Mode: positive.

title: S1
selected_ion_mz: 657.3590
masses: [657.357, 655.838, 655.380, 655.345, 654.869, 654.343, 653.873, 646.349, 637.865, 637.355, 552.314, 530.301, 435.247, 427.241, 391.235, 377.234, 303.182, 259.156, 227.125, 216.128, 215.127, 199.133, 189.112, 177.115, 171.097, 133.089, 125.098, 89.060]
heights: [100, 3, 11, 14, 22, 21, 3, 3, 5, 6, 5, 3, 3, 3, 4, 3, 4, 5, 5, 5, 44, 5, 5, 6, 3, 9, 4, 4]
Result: Ion formula probably C35H54NaO10+. A better scan would help confirm this. RT = 4.6 min

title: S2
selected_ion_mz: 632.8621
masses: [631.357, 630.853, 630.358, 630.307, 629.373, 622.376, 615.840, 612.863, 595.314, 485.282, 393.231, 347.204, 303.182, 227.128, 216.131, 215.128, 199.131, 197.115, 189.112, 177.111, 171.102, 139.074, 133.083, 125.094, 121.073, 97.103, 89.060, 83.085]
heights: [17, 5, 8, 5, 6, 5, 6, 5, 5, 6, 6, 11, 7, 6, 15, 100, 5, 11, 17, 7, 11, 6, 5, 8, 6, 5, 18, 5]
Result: Low-mass fragments fit 171.102 C9H15O3+, 83.085 C6H11+. No formula scored well. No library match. RT = 4.6 min

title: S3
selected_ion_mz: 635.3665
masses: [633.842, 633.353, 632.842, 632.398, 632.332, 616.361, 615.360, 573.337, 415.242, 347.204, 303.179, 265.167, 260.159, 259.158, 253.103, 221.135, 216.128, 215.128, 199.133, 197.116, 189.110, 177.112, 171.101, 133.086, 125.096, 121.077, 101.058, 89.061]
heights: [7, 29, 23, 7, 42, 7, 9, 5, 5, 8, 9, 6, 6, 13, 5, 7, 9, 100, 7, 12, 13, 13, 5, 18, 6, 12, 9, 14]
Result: Low-mass fragments fit 171.101 C9H15O3+, 133.086 C6H13O3+, 125.096 C8H13O+. Possible markers: 133.086 (polyethylene glycol unit). No formula scored well. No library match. RT = 4.6 min

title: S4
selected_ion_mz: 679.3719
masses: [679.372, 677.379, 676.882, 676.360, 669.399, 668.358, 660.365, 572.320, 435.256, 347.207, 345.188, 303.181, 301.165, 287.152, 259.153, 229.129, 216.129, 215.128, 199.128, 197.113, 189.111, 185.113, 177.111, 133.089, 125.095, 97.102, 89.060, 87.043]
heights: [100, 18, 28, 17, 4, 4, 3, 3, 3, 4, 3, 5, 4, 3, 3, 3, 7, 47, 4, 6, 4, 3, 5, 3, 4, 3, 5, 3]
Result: Low-mass fragments fit 89.060 C4H9O2+, 87.043 C4H7O2+. No formula scored well. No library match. RT = 4.6 min

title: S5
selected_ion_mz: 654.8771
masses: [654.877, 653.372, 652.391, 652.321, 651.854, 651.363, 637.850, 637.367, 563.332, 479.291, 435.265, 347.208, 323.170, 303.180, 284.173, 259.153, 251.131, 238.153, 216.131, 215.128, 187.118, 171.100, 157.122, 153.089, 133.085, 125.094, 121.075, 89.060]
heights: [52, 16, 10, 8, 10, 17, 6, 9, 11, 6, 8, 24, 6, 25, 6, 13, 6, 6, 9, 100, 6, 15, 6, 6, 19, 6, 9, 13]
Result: Low-mass fragments fit 133.085 C6H13O3+, 121.075 C7H9N2+, 89.060 C4H9O2+. Possible markers: 133.085 (polyethylene glycol unit). No formula scored well. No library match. RT = 4.6 min

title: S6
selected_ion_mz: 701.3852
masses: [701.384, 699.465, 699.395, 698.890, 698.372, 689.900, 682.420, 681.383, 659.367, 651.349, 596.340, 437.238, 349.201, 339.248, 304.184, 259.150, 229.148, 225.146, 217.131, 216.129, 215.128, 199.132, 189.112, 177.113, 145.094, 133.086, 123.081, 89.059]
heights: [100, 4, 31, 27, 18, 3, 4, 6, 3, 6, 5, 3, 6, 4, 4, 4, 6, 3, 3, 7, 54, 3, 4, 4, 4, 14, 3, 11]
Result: Ion formula probably C37H58NaO11+. RT = 4.6 min

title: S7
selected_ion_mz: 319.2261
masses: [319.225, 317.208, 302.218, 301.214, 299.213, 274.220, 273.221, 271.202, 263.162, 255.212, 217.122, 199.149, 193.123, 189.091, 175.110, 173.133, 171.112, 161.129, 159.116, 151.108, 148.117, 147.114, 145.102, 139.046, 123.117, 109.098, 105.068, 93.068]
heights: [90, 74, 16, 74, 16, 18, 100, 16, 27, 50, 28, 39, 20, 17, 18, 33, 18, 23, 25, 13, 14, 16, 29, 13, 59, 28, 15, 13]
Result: The ion is C20H31O3+. A better scan would help confirm this. RT = 4.6 min

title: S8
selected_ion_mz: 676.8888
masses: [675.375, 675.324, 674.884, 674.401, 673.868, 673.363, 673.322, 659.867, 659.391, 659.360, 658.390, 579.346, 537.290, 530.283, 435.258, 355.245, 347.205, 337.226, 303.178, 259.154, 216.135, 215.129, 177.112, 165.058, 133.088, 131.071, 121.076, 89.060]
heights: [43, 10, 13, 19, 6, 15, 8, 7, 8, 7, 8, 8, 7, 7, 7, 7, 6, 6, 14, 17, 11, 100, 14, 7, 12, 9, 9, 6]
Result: Low-mass fragments fit 131.071 C6H11O3+, 121.076 C7H9N2+, 89.060 C4H9O2+. No formula scored well. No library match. RT = 4.6 min

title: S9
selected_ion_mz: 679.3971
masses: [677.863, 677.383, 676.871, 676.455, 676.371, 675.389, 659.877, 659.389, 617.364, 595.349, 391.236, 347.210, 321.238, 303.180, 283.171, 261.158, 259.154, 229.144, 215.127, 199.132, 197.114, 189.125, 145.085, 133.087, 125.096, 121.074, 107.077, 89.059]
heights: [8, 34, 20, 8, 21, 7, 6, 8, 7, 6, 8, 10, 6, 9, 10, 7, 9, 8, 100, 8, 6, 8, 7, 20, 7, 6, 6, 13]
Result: Low-mass fragments fit 125.096 C8H13O+, 89.059 C4H9O2+. No formula scored well. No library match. RT = 4.6 min

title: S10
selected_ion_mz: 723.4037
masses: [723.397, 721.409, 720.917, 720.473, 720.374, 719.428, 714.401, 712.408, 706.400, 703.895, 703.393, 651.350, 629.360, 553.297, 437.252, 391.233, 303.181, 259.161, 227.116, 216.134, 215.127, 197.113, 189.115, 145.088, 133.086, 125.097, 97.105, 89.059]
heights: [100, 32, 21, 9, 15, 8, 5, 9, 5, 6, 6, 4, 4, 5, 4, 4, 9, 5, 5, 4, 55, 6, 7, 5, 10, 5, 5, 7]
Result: Low-mass fragments fit 133.086 C6H13O3+, 89.059 C4H9O2+. Possible markers: 133.086 (polyethylene glycol unit). No formula scored well. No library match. RT = 4.6 min

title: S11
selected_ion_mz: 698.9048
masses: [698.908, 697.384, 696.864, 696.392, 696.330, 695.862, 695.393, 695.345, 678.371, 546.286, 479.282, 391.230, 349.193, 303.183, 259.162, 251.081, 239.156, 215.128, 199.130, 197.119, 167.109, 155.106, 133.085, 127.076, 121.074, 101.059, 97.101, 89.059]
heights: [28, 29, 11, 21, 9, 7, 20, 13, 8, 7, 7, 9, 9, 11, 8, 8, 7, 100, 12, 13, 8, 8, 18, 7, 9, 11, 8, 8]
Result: Low-mass fragments fit 127.076 C7H11O2+, 97.101 C7H13+. No formula scored well. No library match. RT = 4.7 min

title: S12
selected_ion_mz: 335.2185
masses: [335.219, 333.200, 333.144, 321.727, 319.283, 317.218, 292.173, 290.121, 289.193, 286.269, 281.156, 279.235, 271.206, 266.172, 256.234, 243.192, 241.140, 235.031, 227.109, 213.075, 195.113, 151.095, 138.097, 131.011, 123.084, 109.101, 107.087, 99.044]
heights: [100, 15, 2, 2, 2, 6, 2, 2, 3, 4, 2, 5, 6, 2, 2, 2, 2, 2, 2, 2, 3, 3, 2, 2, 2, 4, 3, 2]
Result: Ion formula probably C18H32NaO4+. A better scan would help confirm this. RT = 4.7 min

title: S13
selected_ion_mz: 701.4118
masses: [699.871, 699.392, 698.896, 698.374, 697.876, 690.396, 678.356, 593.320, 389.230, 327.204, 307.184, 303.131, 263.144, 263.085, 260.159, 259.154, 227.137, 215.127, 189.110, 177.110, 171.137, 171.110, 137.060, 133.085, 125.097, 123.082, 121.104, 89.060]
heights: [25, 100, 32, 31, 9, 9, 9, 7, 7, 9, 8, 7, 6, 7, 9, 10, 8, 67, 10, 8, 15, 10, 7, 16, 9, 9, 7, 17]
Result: Low-mass fragments fit 137.060 C8H9O2+, 89.060 C4H9O2+. Possible markers: 89.060 (polyethylene glycol unit). No formula scored well. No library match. RT = 4.7 min

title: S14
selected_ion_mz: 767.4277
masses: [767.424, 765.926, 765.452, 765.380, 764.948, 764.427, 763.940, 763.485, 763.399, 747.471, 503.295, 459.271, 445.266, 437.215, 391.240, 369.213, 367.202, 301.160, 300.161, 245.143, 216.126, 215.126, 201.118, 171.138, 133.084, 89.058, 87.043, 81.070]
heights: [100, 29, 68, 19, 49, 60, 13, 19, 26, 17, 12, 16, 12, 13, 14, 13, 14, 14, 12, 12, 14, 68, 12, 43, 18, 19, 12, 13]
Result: Low-mass fragments fit 81.070 C6H9+. No formula scored well. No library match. RT = 4.7 min

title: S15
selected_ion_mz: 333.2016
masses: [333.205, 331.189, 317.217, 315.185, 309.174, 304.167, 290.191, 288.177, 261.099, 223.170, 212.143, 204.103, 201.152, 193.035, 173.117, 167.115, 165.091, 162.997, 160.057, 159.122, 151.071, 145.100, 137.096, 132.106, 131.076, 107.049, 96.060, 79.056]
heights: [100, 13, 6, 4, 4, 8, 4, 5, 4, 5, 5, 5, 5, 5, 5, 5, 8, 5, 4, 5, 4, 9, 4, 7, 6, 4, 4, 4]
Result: Low-mass fragments fit 137.096 C9H13O+, 107.049 C7H7O+. No formula scored well. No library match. RT = 4.7 min

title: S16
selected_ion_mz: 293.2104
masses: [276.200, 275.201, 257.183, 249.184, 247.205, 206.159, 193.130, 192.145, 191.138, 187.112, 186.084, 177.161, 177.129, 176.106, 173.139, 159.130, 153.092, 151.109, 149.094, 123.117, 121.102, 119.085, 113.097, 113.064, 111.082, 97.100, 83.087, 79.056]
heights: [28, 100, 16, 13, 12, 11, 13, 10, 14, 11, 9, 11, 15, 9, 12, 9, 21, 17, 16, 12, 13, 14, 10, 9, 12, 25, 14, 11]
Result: Neutral losses: CH2O2 to 247.205. Low-mass fragments fit 173.139 C7H17N4O+, 123.117 C9H15+, 119.085 C9H11+, 97.100 C7H13+. No formula scored well. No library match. RT = 4.7 min

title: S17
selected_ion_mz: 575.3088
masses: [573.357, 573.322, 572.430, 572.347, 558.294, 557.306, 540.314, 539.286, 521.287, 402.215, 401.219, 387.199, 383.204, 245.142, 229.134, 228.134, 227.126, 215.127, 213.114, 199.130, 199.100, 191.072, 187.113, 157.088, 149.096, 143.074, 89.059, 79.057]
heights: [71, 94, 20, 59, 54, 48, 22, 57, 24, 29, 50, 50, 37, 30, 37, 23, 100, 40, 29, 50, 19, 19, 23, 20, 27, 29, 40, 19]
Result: Neutral losses: 2 H2O to 539.286. Low-mass fragments fit 149.096 C10H13O+, 89.059 C4H9O2+. Possible markers: 89.059 (polyethylene glycol unit). No formula scored well. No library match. RT = 4.7 min

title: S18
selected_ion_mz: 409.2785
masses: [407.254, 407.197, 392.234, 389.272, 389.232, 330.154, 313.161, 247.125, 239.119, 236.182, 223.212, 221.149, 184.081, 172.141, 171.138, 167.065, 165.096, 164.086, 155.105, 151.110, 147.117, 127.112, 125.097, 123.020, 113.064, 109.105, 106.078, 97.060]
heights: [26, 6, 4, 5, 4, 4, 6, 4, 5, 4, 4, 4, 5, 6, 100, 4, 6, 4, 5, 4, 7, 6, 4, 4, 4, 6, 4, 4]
ann: [null, null, null, null, null, null, null, null, null, null, null, null, null, null, "C10H19O2+", null, null, null, "C9H15O2+", null, "C11H15+", "C8H15O+", null, null, null, null, null, null]
Result: Ion formula probably C20H41O8+. (p = 0.61). RT = 4.8 min.
Candidates for C20H40O8 [M+H]+, with the chance of each: CCCCCCCC(=O)OCCOCCOCCOCCOC(O)CCCO: 0.11; CCCCC(CC)C(=O)OCCOCCOCCOCCOCCOCCO: 0.04; CCCCCCCC(=O)OCCOCCOCCOCCOCCOCCO: 0.03; other: 0.82

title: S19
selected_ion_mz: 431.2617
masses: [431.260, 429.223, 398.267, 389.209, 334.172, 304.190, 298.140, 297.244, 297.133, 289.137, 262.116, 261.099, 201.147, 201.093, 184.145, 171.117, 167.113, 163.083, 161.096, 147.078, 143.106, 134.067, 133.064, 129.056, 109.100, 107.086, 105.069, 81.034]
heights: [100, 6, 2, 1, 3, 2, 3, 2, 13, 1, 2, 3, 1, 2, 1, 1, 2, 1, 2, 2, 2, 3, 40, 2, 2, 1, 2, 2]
ann: ["precursor", null, null, null, null, null, null, null, null, null, null, null, null, null, null, null, null, null, "C11H13O+", null, null, null, "C9H9O+", null, "C8H13+", null, "C8H9+", null]
Result: Likely formula C20H40O8 ([M+Na]+, ion C20H40NaO8+). Another ion of the same compound would help confirm this. (p = 0.72). RT = 4.8 min
